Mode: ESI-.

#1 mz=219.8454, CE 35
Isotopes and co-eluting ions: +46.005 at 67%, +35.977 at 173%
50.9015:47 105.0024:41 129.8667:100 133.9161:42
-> Likely inorganic or metal-containing ion. (p = 0.65). It comes off at 2.0 min.

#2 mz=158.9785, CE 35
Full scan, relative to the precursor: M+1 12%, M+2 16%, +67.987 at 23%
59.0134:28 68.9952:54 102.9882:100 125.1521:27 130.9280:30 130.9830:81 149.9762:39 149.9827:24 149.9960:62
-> Likely magnesium adduct ion: MgC3H3O6-. A better scan would help confirm this. (p = 0.84). It comes off at 2.0 min.

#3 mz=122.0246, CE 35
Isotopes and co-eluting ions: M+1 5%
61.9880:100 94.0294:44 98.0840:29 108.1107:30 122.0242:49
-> Tentative composition C6H4NO2-. A better scan would help confirm this. Much of the strong signal is not assigned to this ion. It comes off at 2.0 min.

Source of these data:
Source: Vibrio cholerae
MS platform: Thermo Fusion Orbitrap
Study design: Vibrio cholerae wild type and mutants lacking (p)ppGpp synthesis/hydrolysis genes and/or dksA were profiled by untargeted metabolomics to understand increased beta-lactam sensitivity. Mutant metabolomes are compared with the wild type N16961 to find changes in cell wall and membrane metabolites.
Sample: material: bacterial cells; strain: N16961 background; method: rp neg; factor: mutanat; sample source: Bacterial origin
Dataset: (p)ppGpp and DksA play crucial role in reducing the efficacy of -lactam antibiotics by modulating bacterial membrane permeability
